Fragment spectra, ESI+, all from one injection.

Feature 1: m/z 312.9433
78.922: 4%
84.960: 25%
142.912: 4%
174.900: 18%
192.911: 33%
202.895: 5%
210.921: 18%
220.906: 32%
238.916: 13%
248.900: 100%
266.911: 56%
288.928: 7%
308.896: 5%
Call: Likely inorganic or metal-containing ion. (p = 0.80). Retention 725 s.

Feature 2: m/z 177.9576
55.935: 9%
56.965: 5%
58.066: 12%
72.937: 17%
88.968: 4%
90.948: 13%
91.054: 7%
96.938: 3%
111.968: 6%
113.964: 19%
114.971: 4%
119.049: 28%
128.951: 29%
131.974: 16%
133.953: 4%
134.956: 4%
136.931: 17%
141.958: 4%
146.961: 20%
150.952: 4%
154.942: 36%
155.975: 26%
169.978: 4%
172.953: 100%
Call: Likely inorganic or metal-containing ion. (p = 0.80). Retention 722 s.

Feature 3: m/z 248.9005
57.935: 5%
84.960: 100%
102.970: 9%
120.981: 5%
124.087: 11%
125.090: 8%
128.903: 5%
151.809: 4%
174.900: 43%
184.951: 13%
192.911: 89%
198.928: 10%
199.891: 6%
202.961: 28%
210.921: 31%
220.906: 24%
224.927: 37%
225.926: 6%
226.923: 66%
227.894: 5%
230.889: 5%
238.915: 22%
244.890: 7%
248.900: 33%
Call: Likely inorganic or metal-containing ion. (p = 0.80). Retention 722 s.

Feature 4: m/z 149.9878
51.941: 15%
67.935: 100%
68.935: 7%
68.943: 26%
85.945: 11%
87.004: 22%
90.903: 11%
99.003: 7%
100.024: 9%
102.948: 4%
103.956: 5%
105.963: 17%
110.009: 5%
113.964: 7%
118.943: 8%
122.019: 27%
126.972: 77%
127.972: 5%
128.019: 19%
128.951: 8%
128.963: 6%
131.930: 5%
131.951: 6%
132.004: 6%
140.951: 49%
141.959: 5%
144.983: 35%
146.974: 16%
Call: Likely inorganic or metal-containing ion. (p = 0.80). Retention 721 s.

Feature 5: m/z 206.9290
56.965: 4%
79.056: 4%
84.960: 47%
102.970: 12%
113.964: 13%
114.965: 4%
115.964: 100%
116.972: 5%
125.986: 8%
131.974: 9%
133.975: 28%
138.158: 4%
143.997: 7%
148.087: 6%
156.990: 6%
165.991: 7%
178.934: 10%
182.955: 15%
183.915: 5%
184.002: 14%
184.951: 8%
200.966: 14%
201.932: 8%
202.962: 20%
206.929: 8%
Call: Likely inorganic or metal-containing ion. (p = 0.80). Retention 726 s.

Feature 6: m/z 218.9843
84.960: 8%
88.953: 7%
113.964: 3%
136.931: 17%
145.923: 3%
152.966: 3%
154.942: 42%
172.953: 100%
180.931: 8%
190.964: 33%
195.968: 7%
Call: Likely inorganic or metal-containing ion. (p = 0.80). Retention 725 s.

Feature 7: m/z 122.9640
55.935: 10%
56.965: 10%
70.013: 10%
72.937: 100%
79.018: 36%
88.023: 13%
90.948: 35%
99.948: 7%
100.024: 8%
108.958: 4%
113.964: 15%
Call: Likely inorganic or metal-containing ion. (p = 0.80). Retention 720 s.

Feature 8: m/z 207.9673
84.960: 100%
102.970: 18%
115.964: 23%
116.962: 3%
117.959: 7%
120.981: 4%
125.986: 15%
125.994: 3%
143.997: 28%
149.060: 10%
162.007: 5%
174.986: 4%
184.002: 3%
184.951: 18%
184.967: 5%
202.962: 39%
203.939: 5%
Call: Likely inorganic or metal-containing ion. (p = 0.80). Retention 728 s.

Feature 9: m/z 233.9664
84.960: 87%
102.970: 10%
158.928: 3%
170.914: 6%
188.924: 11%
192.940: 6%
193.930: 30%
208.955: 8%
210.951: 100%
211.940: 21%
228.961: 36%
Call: Likely inorganic or metal-containing ion. (p = 0.80). Retention 724 s.

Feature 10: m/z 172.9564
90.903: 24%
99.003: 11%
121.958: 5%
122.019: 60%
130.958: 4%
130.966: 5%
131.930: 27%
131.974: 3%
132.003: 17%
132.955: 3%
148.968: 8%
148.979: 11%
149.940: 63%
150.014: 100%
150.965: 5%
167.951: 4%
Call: Likely inorganic or metal-containing ion. A better scan would help confirm this. (p = 0.78). Retention 723 s.

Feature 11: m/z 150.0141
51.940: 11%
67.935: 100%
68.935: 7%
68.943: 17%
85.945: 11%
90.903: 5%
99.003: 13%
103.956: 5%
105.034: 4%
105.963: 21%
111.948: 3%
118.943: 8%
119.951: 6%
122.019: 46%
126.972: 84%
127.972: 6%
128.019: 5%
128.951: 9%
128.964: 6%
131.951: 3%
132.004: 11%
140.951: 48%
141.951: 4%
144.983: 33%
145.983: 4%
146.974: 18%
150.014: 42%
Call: Likely inorganic or metal-containing ion. (p = 0.80). Retention 729 s.

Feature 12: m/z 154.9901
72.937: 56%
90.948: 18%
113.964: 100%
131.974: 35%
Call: Likely inorganic or metal-containing ion. (p = 0.80). Retention 725 s.

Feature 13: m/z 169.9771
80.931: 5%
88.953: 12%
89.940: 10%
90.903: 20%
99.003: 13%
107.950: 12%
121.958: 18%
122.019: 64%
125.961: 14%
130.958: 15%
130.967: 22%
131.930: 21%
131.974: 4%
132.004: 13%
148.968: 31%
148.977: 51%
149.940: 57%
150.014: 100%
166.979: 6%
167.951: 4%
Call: Likely inorganic or metal-containing ion. (p = 0.80). Retention 726 s.

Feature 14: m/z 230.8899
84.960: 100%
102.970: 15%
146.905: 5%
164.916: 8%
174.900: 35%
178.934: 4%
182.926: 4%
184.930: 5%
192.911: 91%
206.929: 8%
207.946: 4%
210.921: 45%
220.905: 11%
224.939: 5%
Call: Likely inorganic or metal-containing ion. (p = 0.80). Retention 722 s.

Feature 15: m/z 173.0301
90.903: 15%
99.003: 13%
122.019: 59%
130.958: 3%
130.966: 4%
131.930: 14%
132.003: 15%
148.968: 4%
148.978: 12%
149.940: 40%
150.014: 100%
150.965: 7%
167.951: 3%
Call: Likely inorganic or metal-containing ion. A better scan would help confirm this. (p = 0.78). Retention 725 s.

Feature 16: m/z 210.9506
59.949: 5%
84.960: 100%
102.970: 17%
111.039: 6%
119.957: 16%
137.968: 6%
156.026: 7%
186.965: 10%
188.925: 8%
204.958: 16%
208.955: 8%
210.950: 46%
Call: Likely inorganic or metal-containing ion. (p = 0.80). Retention 723 s.

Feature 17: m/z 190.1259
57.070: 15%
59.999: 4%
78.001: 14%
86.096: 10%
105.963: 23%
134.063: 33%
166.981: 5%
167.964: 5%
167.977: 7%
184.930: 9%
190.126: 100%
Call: Ion C9H20NOS+, likely [M+H]+ of C9H19NOS; structure open. A better scan would help confirm this. (p = 0.87). Retention 731 s.
Ranked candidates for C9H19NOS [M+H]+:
EPTC, CCCN(CCC)C(=O)SCC: 0.23
S-butyl N-butylcarbamothioate, CCCCNC(=O)SCCCC: 0.03
not listed: 0.74
Annotated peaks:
190.126: C9H20NOS+ precursor
134.063: C5H12NOS+ loss of C4H8
86.096: C5H12N+
78.001: CH4NOS+
57.070: C4H9+

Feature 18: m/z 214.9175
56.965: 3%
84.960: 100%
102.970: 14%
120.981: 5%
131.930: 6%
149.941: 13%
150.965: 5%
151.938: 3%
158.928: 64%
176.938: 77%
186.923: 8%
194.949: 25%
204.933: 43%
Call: Likely inorganic or metal-containing ion. (p = 0.80). Retention 723 s.

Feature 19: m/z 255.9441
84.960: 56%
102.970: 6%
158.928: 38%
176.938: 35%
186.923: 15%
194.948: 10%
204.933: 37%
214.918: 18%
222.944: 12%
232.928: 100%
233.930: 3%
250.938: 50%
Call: Likely inorganic or metal-containing ion. (p = 0.80). Retention 722 s.

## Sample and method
Mass spectrometer: Q Exactive
Study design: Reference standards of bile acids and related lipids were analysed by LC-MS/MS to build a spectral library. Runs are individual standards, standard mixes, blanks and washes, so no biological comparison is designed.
Run type: standard
Material: bile acid standard mix
Method: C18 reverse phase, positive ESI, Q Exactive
Dataset: ONR Primary Bile acids
Keywords: GNPS, Metabolomics, Bile acids
